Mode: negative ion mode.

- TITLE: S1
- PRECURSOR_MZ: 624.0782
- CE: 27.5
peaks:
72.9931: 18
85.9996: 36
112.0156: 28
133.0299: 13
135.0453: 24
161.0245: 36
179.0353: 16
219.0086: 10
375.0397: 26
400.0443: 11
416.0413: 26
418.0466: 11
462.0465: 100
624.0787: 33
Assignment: Fragments with one fitting formula: 72.9931 C2HO3-. No formula scored well. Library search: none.

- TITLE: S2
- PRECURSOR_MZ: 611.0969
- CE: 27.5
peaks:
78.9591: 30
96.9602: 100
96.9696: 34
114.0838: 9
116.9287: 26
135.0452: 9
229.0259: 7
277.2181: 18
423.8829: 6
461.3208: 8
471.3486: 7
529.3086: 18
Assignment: Reads as inorganic or metal-containing ion. Confidence 0.80.

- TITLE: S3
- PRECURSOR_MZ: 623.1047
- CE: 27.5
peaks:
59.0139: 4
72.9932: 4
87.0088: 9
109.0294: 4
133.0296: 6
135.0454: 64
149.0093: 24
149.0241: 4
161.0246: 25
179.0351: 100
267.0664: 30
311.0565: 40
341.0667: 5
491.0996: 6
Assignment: Ranked ion formulas (unconfirmed): C30H23O15- 0.89. The first would be C30H24O15 as [M-H]-. If C30H23O15-: main product ions: 491.0996 C26H19O10-, 341.0667 C18H13O7-, 311.0565 C17H11O6-, 267.0664 C16H11O4-, 179.0351 C9H7O4-, 161.0246 C9H5O3-, 149.0241 C8H5O3-, 149.0093 C4H5O6-, 135.0454 C8H7O2-, 133.0296 C8H5O2-, 87.0088 C3H3O3-, 72.9932 C2HO3-, 59.0139 C2H3O2-. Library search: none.

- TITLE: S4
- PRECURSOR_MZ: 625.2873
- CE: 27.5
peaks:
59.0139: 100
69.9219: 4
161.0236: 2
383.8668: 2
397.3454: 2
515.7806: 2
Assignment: Fragments with one fitting formula: 59.0139 C2H3O2-. Ranked ion formulas (unconfirmed): C32H41N4O9- 0.09. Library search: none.

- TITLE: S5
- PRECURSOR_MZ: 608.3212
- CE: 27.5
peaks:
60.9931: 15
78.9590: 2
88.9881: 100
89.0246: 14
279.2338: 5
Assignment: Ranked ion formulas (unconfirmed): C28H51NO11P- 0.69. The first would be C28H52NO11P as [M-H]-. If C28H51NO11P-: fragments: 279.2338 C18H31O2-, 89.0246 C3H5O3-, 88.9881 C2HO4-, 60.9931 CHO3-. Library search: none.

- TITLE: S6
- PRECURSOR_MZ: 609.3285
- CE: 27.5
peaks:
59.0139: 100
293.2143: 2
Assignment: Best ion formula, uncertain: C32H49O11-. Confidence 0.51.
Peaks: 59.0139: C2H3O2-

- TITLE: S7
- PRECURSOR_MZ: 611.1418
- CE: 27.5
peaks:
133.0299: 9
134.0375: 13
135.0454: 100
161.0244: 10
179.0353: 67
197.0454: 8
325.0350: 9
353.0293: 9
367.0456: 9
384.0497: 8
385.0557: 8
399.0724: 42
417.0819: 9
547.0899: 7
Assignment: Best ion formula, uncertain: C30H27O14-. Confidence 0.60.
Peaks: 133.0299: C8H5O2- | 134.0375: C8H6O2-• | 135.0454: C8H7O2- | 161.0244: C9H5O3- | 179.0353: C9H7O4- | 197.0454: C9H9O5- | 325.0350: C17H9O7- | 367.0456: C19H11O8- | 399.0724: C20H15O9- | 417.0819: C20H17O10- (C10H10O4 lost) | 547.0899: C28H19O12- (C2H8O2 lost)

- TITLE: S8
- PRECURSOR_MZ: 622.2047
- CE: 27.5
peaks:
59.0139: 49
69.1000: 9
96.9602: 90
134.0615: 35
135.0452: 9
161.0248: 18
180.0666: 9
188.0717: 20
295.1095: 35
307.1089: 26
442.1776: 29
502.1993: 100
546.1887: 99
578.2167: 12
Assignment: Neutral losses: CO2 to 578.2167. Fragments with one fitting formula: 59.0139 C2H3O2-. No formula scored well. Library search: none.

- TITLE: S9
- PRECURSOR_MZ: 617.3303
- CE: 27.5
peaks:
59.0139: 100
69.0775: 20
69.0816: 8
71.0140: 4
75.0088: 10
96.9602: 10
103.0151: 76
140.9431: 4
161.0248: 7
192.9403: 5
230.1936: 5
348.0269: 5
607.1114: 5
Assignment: Fragments with one fitting formula: 75.0088 C2H3O3-, 59.0139 C2H3O2-. No formula scored well. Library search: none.

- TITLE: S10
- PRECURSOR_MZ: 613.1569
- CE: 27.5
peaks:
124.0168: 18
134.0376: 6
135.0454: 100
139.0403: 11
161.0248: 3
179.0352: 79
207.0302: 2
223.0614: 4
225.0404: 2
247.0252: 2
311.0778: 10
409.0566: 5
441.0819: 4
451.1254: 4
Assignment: Ion C30H29O14-, likely [M-H]- of C30H30O14; structure open. Confidence 0.81.
Peaks: 124.0168: C6H4O3-• | 135.0454: C8H7O2- | 139.0403: C7H7O3- | 179.0352: C9H7O4- | 223.0614: C11H11O5- | 311.0778: C14H15O8- | 409.0566: C21H13O9- | 451.1254: C21H23O11- (C9H6O3 lost)

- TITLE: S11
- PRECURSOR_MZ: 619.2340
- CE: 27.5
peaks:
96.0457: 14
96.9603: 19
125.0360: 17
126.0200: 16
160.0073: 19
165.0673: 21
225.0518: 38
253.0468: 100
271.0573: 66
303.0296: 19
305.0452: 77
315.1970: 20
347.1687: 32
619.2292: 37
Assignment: Fragments with one fitting formula: 126.0200 C5H4NO3-, 125.0360 C5H5N2O2-, 96.0457 C5H6NO-. No formula scored well. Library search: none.

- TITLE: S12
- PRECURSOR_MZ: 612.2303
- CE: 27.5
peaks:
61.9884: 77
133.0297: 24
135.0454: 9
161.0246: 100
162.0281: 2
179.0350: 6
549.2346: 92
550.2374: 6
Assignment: Ranked ion formulas (unconfirmed): C28H38NO14- 0.86. If C28H38NO14-: peaks explained: 179.0350 C9H7O4-, 161.0246 C9H5O3-, 135.0454 C8H7O2-, 133.0297 C8H5O2-. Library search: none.

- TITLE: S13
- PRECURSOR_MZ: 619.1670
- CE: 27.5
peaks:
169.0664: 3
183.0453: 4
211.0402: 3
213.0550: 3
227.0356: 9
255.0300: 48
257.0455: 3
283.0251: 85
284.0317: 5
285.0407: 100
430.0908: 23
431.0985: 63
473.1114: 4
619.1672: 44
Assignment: [M-H]- of C29H32O15; a weak lead is CC(=O)OC1C(Oc2c(-c3ccc(O)cc3)oc3cc(OC4OC(C)C(O)C(O)C4O)cc(O)c3c2=O)OC(C)C(O)C1O or something close to it. Class: Flavonoids. Confidence 0.53.
Ranked candidates for C29H32O15 [M-H]-: CC(=O)OC1C(Oc2c(-c3ccc(O)cc3)oc3cc(OC4OC(C)C(O)C(O)C4O)cc(O)c3c2=O)OC(C)C(O)C1O: 0.08 | CC(=O)OC1C(O)C(C)OC(Oc2c(-c3ccc(O)cc3)oc3cc(OC4OC(C)C(O)C(O)C4O)cc(O)c3c2=O)C1O: 0.05 | CC(=O)OC1C(C)OC(Oc2c(-c3ccc(O)cc3)oc3cc(OC4OC(C)C(O)C(O)C4O)cc(O)c3c2=O)C(O)C1O: 0.04 | something else: 0.83
Peaks: 227.0356: C13H7O4- | 285.0407: C15H9O6- | 430.0908: C21H18O10-• | 431.0985: C21H19O10- (C8H12O5 lost) | 619.1672: precursor

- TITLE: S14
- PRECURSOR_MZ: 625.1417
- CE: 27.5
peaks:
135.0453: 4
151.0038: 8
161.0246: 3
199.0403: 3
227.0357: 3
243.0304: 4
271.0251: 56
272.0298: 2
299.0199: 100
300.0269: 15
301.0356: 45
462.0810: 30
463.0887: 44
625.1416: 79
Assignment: [M-H]- of C27H30O17; a weak lead is q-Gal-glu, O=c1c(OC2OC(CO)C(O)C(O)C2O)c(-c2ccc(O)c(O)c2)oc2cc(OC3OC(CO)C(O)C(O)C3O)cc(O)c12 or something close to it. Class: Flavonoids. Confidence 0.65.
Ranked candidates for C27H30O17 [M-H]-: q-Gal-glu, O=c1c(OC2OC(CO)C(O)C(O)C2O)c(-c2ccc(O)c(O)c2)oc2cc(OC3OC(CO)C(O)C(O)C3O)cc(O)c12: 0.65 | COC1OC(Oc2cc(O)c3c(=O)c(OC4OC(CO)C(O)C(O)C4O)c(-c4ccc(O)c(O)c4)oc3c2)C(O)C(O)C1O: 0.04 | something else: 0.31
Peaks: 243.0304: C13H7O5- | 300.0269: C15H8O7-• | 301.0356: C15H9O7- | 462.0810: C21H18O12-• | 463.0887: C21H19O12- (C6H10O5 lost) | 625.1416: precursor

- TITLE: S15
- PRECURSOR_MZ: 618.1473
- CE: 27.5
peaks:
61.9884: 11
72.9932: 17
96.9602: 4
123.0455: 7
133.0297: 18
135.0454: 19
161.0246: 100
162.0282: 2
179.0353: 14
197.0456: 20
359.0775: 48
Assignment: Ranked ion formulas (unconfirmed): C28H28NO15- 0.64. If C28H28NO15-: main product ions: 359.0775 C18H15O8-, 197.0456 C9H9O5-, 179.0353 C9H7O4-, 161.0246 C9H5O3-, 135.0454 C8H7O2-, 133.0297 C8H5O2-, 123.0455 C7H7O2-, 72.9932 C2HO3-. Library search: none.

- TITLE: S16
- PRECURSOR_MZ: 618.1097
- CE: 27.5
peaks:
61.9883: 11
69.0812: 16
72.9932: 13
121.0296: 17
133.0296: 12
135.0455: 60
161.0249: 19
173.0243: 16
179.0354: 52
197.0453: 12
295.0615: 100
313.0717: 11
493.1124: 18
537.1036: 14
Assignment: Fragments with one fitting formula: 72.9932 C2HO3-. No formula scored well. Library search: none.

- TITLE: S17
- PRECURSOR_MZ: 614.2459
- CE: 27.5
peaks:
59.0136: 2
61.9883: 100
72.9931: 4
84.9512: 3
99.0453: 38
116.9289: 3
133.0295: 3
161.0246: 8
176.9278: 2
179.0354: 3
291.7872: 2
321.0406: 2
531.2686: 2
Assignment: Ranked ion formulas (unconfirmed): C28H40NO14- 0.89. If C28H40NO14-: main product ions: 161.0246 C9H5O3-, 99.0453 C5H7O2-, 72.9931 C2HO3-. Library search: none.

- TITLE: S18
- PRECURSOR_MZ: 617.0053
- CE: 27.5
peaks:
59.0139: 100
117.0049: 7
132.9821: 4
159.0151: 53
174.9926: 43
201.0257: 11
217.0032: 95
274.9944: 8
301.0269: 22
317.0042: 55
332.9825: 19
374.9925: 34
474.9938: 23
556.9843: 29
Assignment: Neutral losses: C2H4O2 to 556.9843. Fragments with one fitting formula: 59.0139 C2H3O2-. No formula scored well. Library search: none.

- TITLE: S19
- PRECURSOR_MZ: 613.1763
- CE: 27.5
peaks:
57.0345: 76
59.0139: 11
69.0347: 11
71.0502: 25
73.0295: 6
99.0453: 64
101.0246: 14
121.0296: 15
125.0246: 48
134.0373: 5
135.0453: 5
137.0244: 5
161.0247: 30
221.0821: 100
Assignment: Ion C27H33O16-, likely [M-H]- of C27H34O16; structure open. Confidence 0.86.
Peaks: 57.0345: C3H5O- | 59.0139: C2H3O2- | 69.0347: C4H5O- | 71.0502: C4H7O- | 73.0295: C3H5O2- | 99.0453: C5H7O2- | 101.0246: C4H5O3- | 121.0296: C7H5O2- | 125.0246: C6H5O3- | 135.0453: C8H7O2- | 137.0244: C7H5O3- | 161.0247: C9H5O3- | 221.0821: C12H13O4-

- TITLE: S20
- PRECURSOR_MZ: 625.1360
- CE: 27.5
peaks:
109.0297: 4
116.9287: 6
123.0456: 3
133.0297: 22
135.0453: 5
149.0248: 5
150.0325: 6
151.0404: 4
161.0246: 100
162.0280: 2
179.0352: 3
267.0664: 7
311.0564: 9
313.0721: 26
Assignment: Ranked ion formulas (unconfirmed): C34H25O12- 0.37. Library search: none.

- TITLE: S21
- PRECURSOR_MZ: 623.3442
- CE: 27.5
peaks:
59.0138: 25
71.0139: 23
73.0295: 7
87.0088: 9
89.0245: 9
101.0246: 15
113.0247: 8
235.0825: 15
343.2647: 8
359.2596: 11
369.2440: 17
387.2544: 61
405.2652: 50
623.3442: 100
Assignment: Ranked ion formulas (unconfirmed): C33H51O11- 0.77; C34H47N4O7- 0.22. The first would be C33H52O11 as [M-H]-. If C33H51O11-: fragments: 405.2652 C24H37O5-, 387.2544 C24H35O4-, 369.2440 C24H33O3-, 359.2596 C23H35O3-, 343.2647 C23H35O2-, 235.0825 C9H15O7-, 113.0247 C5H5O3-, 101.0246 C4H5O3-, 89.0245 C3H5O3-, 87.0088 C3H3O3-, 73.0295 C3H5O2-, 71.0139 C3H3O2-, 59.0138 C2H3O2-. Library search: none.

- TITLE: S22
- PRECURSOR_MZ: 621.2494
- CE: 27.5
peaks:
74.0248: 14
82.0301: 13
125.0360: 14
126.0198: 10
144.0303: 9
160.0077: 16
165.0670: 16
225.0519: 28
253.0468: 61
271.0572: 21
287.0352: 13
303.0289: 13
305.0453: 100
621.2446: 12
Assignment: Fragments with one fitting formula: 144.0303 C5H6NO4-, 126.0198 C5H4NO3-, 125.0360 C5H5N2O2-, 82.0301 C4H4NO-, 74.0248 C2H4NO2-. Ranked ion formulas (unconfirmed): C30H41N2O10S- 0.09. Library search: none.

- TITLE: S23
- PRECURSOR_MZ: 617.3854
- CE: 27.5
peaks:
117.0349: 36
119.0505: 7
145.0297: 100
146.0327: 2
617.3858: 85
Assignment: [M-H]- of C39H54O6; a weak lead is 3-O-E-p-coumaroyl alphitolic acid, C=C(C)C1CCC2(C(=O)O)CCC3(C)C(CCC4C5(C)CC(O)C(OC(=O)C=Cc6ccc(O)cc6)C(C)(C)C5CCC43C)C12 or something close to it. Class: Prenol lipids. Confidence 0.66.
Ranked candidates for C39H54O6 [M-H]-: 3-O-cis-Coumaroylmaslinic acid, CC1(C)CCC2(C(=O)O)CCC3(C)C(=CCC4C5(C)CC(O)C(OC(=O)C=Cc6ccc(O)cc6)C(C)(C)C5CCC43C)C2C1: 0.10 | CC1CCC2(C(=O)O)CCC3(C)C(=CCC4C5(C)CC(O)C(OC(=O)C=Cc6ccc(O)cc6)C(C)(C)C5CCC43C)C2C1C: 0.05 | 3-O-E-p-coumaroyl alphitolic acid, C=C(C)C1CCC2(C(=O)O)CCC3(C)C(CCC4C5(C)CC(O)C(OC(=O)C=Cc6ccc(O)cc6)C(C)(C)C5CCC43C)C12: 0.05 | CC1CC(C(=O)O)C2CCC3(C)C(=CCC4C5(C)CC(O)C(OC(=O)C=Cc6ccc(O)cc6)C(C)(C)C5CCC43C)C2C1C: 0.04 | something else: 0.76
Peaks: 117.0349: C8H5O- | 119.0505: C8H7O- | 145.0297: C9H5O2- | 617.3858: precursor

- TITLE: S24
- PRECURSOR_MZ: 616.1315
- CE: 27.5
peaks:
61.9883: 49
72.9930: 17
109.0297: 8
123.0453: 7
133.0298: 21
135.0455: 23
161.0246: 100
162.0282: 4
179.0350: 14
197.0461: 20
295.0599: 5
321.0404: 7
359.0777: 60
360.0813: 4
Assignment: Fragments with one fitting formula: 123.0453 C7H7O2-, 109.0297 C6H5O2-, 72.9930 C2HO3-. No formula scored well. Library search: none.

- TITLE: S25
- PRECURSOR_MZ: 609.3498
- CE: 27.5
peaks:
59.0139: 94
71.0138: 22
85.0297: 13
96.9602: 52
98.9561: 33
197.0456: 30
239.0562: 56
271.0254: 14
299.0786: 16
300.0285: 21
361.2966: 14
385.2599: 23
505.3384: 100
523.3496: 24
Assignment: Best ion formula, uncertain: C29H53O13-. Confidence 0.60.
Peaks: 59.0139: C2H3O2- | 71.0138: C3H3O2- | 85.0297: C4H5O2- | 197.0456: C9H9O5- | 239.0562: C11H11O6- | 299.0786: C13H15O8- | 361.2966: C20H41O5- | 385.2599: C21H37O6- | 505.3384: C26H49O9- (C3H4O4 lost) | 523.3496: C26H51O10- (C3H2O3 lost)

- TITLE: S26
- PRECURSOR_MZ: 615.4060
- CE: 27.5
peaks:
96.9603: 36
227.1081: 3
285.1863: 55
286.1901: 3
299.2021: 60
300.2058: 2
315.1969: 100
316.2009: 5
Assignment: Best ion formula, uncertain: C40H55O5-. Confidence 0.81.
Peaks: 285.1863: C19H25O2- | 299.2021: C20H27O2- | 315.1969: C20H27O3-

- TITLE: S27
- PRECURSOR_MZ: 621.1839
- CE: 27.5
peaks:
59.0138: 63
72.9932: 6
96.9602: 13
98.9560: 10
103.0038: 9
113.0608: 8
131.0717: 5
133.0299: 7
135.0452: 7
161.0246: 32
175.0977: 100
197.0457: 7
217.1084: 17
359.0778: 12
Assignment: Fragments with one fitting formula: 131.0717 C6H11O3-, 113.0608 C6H9O2-, 103.0038 C3H3O4-, 72.9932 C2HO3-, 59.0138 C2H3O2-. Ranked ion formulas (unconfirmed): C29H33O15- 0.48. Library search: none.

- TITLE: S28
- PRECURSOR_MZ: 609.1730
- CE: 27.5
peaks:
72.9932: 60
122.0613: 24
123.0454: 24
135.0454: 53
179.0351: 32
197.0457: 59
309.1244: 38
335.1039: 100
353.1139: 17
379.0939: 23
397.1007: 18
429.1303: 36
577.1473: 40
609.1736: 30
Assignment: Neutral losses: CH4O to 577.1473. Fragments with one fitting formula: 123.0454 C7H7O2-, 122.0613 C7H8NO-, 72.9932 C2HO3-. Ranked ion formulas (unconfirmed): C30H29N2O12- 0.20. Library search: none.

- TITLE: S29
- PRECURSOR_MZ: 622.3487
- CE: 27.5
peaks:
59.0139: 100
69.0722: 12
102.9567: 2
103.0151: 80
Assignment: Fragments with one fitting formula: 59.0139 C2H3O2-. Ranked ion formulas (unconfirmed): C35H48N3O7- 0.10. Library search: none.
